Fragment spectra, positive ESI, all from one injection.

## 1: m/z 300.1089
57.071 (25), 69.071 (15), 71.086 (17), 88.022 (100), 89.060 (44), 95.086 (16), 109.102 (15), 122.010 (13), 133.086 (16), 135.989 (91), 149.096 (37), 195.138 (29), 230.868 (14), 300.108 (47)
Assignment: Small ions: 109.102 C8H13+, 95.086 C7H11+, 89.060 C4H9O2+, 71.086 C5H11+, 69.071 C5H9+, 57.071 C4H9+. Commonly read as 89.060 (polyethylene glycol unit), though other structures fit. No confident formula. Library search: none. tR 1399 s.

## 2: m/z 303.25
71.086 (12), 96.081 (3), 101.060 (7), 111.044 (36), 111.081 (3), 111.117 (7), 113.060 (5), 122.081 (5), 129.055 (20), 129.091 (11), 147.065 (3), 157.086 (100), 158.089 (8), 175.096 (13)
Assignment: Small ions: 101.060 C5H9O2+, 71.086 C5H11+. No confident formula. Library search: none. tR 1401 s.

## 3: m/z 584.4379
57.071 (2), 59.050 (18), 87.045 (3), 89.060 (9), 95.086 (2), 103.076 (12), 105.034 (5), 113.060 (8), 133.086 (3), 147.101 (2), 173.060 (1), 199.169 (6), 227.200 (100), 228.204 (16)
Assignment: Small ions: 113.060 C6H9O2+, 103.076 C5H11O2+, 89.060 C4H9O2+, 59.050 C3H7O+. No confident formula. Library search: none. tR 1402 s.

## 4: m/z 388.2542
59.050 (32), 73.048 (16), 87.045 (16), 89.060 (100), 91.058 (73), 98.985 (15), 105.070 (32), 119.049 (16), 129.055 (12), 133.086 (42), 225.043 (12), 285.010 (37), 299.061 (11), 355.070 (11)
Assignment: Small ions: 129.055 C6H9O3+, 105.070 C8H9+, 89.060 C4H9O2+, 87.045 C4H7O2+, 59.050 C3H7O+. Commonly read as 89.060 (polyethylene glycol unit), though other structures fit. No confident formula. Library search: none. tR 1383 s.

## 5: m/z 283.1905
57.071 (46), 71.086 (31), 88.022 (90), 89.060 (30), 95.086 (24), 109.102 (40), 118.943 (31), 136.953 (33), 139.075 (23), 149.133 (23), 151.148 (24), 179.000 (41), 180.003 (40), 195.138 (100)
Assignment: Small ions: 109.102 C8H13+, 95.086 C7H11+, 89.060 C4H9O2+, 71.086 C5H11+, 57.071 C4H9+. Commonly read as 89.060 (polyethylene glycol unit), though other structures fit. No confident formula. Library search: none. tR 1397 s.

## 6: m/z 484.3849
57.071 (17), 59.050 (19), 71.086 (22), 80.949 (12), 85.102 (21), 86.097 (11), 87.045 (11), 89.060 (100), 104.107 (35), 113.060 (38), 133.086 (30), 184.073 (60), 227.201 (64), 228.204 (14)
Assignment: Small ions: 113.060 C6H9O2+, 104.107 C5H14NO+, 89.060 C4H9O2+, 87.045 C4H7O2+, 86.097 C5H12N+, 85.102 C6H13+, 71.086 C5H11+, 59.050 C3H7O+. Commonly read as 104.107 (choline), 89.060 (polyethylene glycol unit), though other structures fit. No confident formula. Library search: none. tR 1384 s.

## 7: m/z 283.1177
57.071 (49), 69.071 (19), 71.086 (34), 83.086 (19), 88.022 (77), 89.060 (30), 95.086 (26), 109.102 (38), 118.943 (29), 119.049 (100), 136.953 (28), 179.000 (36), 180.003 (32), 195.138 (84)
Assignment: Small ions: 109.102 C8H13+, 95.086 C7H11+, 89.060 C4H9O2+, 83.086 C6H11+, 71.086 C5H11+, 69.071 C5H9+. Commonly read as 89.060 (polyethylene glycol unit), though other structures fit. No confident formula. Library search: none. tR 1384 s.

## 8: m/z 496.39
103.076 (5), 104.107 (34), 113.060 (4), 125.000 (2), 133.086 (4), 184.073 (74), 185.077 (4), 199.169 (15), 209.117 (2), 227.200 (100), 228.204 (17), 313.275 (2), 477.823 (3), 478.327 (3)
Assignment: Small ions: 104.107 C5H14NO+, 103.076 C5H11O2+. Commonly read as 104.107 (choline), though other structures fit. No confident formula. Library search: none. tR 1393 s.

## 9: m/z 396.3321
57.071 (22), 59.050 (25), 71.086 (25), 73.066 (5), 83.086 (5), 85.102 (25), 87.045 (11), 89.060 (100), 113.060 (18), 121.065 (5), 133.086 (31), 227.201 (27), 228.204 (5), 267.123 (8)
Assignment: Small ions: 121.065 C8H9O+, 113.060 C6H9O2+, 89.060 C4H9O2+, 87.045 C4H7O2+, 85.102 C6H13+, 71.086 C5H11+, 59.050 C3H7O+. Commonly read as 89.060 (polyethylene glycol unit), though other structures fit. No confident formula. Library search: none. tR 1386 s.

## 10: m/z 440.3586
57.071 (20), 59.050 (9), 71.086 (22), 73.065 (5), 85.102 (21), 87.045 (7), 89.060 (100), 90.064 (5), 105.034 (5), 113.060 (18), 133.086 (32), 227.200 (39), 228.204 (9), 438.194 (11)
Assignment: Small ions: 113.060 C6H9O2+, 89.060 C4H9O2+, 87.045 C4H7O2+, 85.102 C6H13+, 73.065 C4H9O+, 71.086 C5H11+, 59.050 C3H7O+, 57.071 C4H9+. Commonly read as 89.060 (polyethylene glycol unit), though other structures fit. No confident formula. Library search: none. tR 1385 s.

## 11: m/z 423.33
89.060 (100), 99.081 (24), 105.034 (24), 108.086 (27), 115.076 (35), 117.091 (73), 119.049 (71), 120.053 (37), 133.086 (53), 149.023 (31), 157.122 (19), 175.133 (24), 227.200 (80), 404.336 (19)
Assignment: Small ions: 117.091 C6H13O2+, 115.076 C6H11O2+, 99.081 C6H11O+, 89.060 C4H9O2+. Commonly read as 89.060 (polyethylene glycol unit), though other structures fit. No confident formula. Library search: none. tR 1391 s.

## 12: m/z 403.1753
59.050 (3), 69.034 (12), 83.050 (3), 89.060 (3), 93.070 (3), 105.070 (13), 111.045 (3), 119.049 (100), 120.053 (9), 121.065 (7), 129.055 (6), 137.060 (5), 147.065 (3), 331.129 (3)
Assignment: Small ions: 129.055 C6H9O3+, 121.065 C8H9O+, 105.070 C8H9+, 69.034 C4H5O+. No confident formula. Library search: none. tR 1387 s.

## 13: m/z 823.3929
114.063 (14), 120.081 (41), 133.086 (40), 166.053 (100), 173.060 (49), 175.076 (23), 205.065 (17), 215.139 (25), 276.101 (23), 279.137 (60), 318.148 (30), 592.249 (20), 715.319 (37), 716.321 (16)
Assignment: Small ions: 120.081 C8H10N+. Commonly read as 120.081 (phenylalanine immonium), though other structures fit. No confident formula. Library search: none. tR 1399 s.

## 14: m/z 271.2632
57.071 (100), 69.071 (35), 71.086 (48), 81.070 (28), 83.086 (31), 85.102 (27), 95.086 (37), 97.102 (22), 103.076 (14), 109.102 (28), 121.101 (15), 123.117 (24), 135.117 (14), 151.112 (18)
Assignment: Small ions: 103.076 C5H11O2+, 97.102 C7H13+, 85.102 C6H13+, 83.086 C6H11+, 71.086 C5H11+, 69.071 C5H9+, 57.071 C4H9+. No confident formula. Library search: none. tR 1399 s.

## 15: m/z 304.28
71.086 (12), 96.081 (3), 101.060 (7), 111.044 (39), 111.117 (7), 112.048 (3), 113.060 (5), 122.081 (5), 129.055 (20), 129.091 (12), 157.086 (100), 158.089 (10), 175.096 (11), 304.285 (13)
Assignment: Small ions: 101.060 C5H9O2+, 71.086 C5H11+. No confident formula. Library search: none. tR 1398 s.

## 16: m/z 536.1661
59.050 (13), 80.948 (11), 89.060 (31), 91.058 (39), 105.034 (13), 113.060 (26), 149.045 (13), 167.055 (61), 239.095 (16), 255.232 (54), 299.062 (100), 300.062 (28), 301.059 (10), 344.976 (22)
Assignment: Small ions: 113.060 C6H9O2+, 89.060 C4H9O2+, 59.050 C3H7O+. Commonly read as 89.060 (polyethylene glycol unit), though other structures fit. No confident formula. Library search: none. tR 1401 s.

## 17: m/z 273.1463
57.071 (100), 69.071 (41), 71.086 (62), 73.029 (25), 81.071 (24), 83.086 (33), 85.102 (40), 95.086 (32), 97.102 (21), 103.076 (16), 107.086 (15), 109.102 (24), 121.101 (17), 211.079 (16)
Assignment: Small ions: 121.101 C9H13+, 109.102 C8H13+, 107.086 C8H11+, 103.076 C5H11O2+, 97.102 C7H13+, 95.086 C7H11+, 85.102 C6H13+, 83.086 C6H11+, 81.071 C6H9+, 73.029 C3H5O2+, 71.086 C5H11+, 69.071 C5H9+. No confident formula. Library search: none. tR 1385 s.

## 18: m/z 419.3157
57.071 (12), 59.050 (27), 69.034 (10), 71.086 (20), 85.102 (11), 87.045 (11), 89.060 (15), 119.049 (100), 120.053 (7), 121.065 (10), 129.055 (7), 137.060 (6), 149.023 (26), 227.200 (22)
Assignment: Small ions: 129.055 C6H9O3+, 121.065 C8H9O+, 89.060 C4H9O2+, 87.045 C4H7O2+, 85.102 C6H13+, 71.086 C5H11+, 69.034 C4H5O+, 59.050 C3H7O+. No confident formula. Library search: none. tR 1393 s.

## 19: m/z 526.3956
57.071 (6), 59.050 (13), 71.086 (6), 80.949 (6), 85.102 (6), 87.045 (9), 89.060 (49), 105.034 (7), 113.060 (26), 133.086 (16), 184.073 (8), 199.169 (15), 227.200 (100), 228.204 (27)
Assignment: Small ions: 113.060 C6H9O2+, 89.060 C4H9O2+, 87.045 C4H7O2+, 85.102 C6H13+, 71.086 C5H11+, 59.050 C3H7O+, 57.071 C4H9+. Commonly read as 89.060 (polyethylene glycol unit), though other structures fit. No confident formula. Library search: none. tR 1389 s.

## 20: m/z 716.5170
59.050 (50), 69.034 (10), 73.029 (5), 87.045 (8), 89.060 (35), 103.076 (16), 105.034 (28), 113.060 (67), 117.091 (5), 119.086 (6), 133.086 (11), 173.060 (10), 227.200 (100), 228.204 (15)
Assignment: Small ions: 119.086 C9H11+, 117.091 C6H13O2+, 113.060 C6H9O2+, 103.076 C5H11O2+, 89.060 C4H9O2+, 87.045 C4H7O2+, 73.029 C3H5O2+, 69.034 C4H5O+, 59.050 C3H7O+. Commonly read as 89.060 (polyethylene glycol unit), though other structures fit. No confident formula. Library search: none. tR 1397 s.

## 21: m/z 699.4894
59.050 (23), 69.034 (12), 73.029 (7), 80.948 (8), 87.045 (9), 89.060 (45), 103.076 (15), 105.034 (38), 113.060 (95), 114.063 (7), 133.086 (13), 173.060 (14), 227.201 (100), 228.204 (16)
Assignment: Small ions: 113.060 C6H9O2+, 103.076 C5H11O2+, 89.060 C4H9O2+, 87.045 C4H7O2+, 73.029 C3H5O2+, 69.034 C4H5O+, 59.050 C3H7O+. Commonly read as 89.060 (polyethylene glycol unit), though other structures fit. No confident formula. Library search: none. tR 1391 s.

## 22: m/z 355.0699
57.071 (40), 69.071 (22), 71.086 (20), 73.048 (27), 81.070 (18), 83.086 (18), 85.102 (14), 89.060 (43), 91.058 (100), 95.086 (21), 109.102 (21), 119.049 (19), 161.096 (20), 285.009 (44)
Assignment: Small ions: 109.102 C8H13+, 95.086 C7H11+, 89.060 C4H9O2+, 85.102 C6H13+, 83.086 C6H11+, 81.070 C6H9+, 71.086 C5H11+, 69.071 C5H9+. Commonly read as 89.060 (polyethylene glycol unit), though other structures fit. No confident formula. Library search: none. tR 1387 s.

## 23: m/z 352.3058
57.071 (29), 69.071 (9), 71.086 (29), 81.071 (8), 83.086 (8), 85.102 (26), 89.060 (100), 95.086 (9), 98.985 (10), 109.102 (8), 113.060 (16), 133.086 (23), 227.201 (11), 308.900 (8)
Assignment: Small ions: 113.060 C6H9O2+, 109.102 C8H13+, 95.086 C7H11+, 89.060 C4H9O2+, 85.102 C6H13+, 83.086 C6H11+, 81.071 C6H9+, 71.086 C5H11+, 69.071 C5H9+. Commonly read as 89.060 (polyethylene glycol unit), though other structures fit. No confident formula. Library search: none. tR 1396 s.

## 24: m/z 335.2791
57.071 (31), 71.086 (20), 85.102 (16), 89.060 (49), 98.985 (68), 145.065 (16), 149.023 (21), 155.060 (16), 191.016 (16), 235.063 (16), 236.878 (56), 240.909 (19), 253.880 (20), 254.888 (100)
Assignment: Small ions: 89.060 C4H9O2+, 85.102 C6H13+, 71.086 C5H11+. Commonly read as 89.060 (polyethylene glycol unit), though other structures fit. No confident formula. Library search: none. tR 1396 s.

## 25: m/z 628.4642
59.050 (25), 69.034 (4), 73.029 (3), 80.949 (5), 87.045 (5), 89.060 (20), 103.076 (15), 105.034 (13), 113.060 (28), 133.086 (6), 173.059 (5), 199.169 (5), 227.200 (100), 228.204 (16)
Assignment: Small ions: 113.060 C6H9O2+, 103.076 C5H11O2+, 89.060 C4H9O2+, 59.050 C3H7O+. Commonly read as 89.060 (polyethylene glycol unit), though other structures fit. No confident formula. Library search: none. tR 1402 s.

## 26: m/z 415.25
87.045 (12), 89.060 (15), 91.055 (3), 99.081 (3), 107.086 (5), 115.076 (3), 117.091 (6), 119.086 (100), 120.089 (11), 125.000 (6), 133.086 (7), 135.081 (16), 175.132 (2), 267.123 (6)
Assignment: Small ions: 119.086 C9H11+, 117.091 C6H13O2+, 107.086 C8H11+, 89.060 C4H9O2+, 87.045 C4H7O2+. No confident formula. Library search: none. tR 1393 s.

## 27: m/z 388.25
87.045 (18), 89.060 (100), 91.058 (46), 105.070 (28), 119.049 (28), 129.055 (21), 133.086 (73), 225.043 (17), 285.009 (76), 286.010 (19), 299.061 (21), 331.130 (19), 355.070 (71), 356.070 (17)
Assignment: Small ions: 105.070 C8H9+, 89.060 C4H9O2+, 87.045 C4H7O2+. Commonly read as 89.060 (polyethylene glycol unit), though other structures fit. No confident formula. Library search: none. tR 1395 s.

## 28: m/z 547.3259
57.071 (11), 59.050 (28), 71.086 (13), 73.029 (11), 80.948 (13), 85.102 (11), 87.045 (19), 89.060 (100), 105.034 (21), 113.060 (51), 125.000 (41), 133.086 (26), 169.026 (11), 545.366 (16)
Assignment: Small ions: 113.060 C6H9O2+, 89.060 C4H9O2+, 87.045 C4H7O2+, 85.102 C6H13+, 73.029 C3H5O2+, 71.086 C5H11+, 59.050 C3H7O+. Commonly read as 89.060 (polyethylene glycol unit), though other structures fit. No confident formula. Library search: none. tR 1393 s.

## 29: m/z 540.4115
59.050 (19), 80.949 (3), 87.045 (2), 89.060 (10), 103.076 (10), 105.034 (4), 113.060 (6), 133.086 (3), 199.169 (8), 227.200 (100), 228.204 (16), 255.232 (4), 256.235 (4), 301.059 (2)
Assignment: Small ions: 113.060 C6H9O2+, 103.076 C5H11O2+, 89.060 C4H9O2+, 59.050 C3H7O+. No confident formula. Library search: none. tR 1391 s.

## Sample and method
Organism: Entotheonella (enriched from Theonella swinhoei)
MS platform: Q Exactive
Preparation in this study: Whole sponge extracts and extracts of Entotheonella-enriched cell fractions from differential centrifugation; UPLC-MS/MS or nanoLC-MS/MS on a Q Exactive.
Data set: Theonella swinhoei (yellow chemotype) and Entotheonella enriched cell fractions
